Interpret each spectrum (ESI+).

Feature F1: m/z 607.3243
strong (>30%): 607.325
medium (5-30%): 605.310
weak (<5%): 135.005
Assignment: Best ion formula, uncertain: C34H48NaO8+. A better scan would help confirm this. tR 7.5 min.

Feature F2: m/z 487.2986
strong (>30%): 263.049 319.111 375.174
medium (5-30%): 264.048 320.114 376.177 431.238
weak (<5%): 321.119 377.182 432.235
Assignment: [M+H]+ of C29H43O4P; best candidate, uncertain: CC(C)(C)c1cc2c(c(C(C)(C)C)c1)OP(=O)(O)Oc1c(cc(C(C)(C)C)cc1C(C)(C)C)C2. A better scan would help confirm this. (p = 0.53). tR 7.8 min.
Chance of each structure for C29H43O4P [M+H]+: CC(C)(C)c1cc2c(c(C(C)(C)C)c1)OP(=O)(O)Oc1c(cc(C(C)(C)C)cc1C(C)(C)C)C2 0.53; not listed 0.47
Fragment ions: m/z 431.238 C25H36O4P+ (loss of C4H8); m/z 375.174 C21H28O4P+; m/z 319.111 C17H20O4P+

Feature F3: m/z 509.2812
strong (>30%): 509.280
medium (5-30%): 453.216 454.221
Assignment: [M+Na]+ of C29H43O4P; best candidate, uncertain: CC(C)(C)c1cc2c(c(C(C)(C)C)c1)OP(=O)(O)Oc1c(cc(C(C)(C)C)cc1C(C)(C)C)C2. Another ion of the same compound would help confirm this. (p = 0.53). tR 7.8 min.
Fragment ions: m/z 509.280 precursor; m/z 453.216 C25H35NaO4P+ (loss of C4H8)

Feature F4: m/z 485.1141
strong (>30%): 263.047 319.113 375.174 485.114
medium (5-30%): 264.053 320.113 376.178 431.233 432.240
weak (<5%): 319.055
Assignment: Best ion formula, uncertain: C23H21F3N2NaO3S+. Another ion of the same compound would help confirm this. tR 7.8 min.

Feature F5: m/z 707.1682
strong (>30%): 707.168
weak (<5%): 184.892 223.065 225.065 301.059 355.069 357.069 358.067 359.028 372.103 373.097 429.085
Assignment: Reads as siloxane background ion. A better scan would help confirm this. (p = 0.93). tR 9.6 min.

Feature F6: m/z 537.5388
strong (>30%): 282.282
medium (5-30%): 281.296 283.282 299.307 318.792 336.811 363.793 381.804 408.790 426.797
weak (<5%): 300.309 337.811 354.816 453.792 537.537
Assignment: [M+H]+ of C34H68N2O2; a weak lead is N-[2-(hexadecanoylamino)ethyl]hexadecanamide, CCCCCCCCCCCCCCCC(=O)NCCNC(=O)CCCCCCCCCCCCCCC or something close to it. (p = 0.66). tR 11.4 min.
Chance of each structure for C34H68N2O2 [M+H]+: N-[2-(hexadecanoylamino)ethyl]hexadecanamide, CCCCCCCCCCCCCCCC(=O)NCCNC(=O)CCCCCCCCCCCCCCC 0.66; not listed 0.34
Fragment ions: m/z 537.537 precursor; m/z 299.307 C18H39N2O+; m/z 282.282 C18H36NO+; m/z 281.296 C18H37N2+

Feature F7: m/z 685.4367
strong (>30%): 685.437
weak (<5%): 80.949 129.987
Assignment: Ion formula C42H63NaO4P+; adduct and structure open. Another ion of the same compound would help confirm this. tR 11.4 min.

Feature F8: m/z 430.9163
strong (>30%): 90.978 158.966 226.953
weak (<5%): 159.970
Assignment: Reads as inorganic or metal-containing ion. (p = 0.80). tR 12.1 min.

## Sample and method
Sample origin: Homo sapiens
Mass spectrometer: maXis
Study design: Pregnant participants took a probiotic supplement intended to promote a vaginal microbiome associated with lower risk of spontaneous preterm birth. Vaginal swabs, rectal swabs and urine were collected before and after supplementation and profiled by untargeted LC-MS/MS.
Method: C18 RP-UHPLC, positive, Bruker maXis Impact
Treatment: before probiotic supplement
Material: urine
Clinical group: pregnant
Dataset: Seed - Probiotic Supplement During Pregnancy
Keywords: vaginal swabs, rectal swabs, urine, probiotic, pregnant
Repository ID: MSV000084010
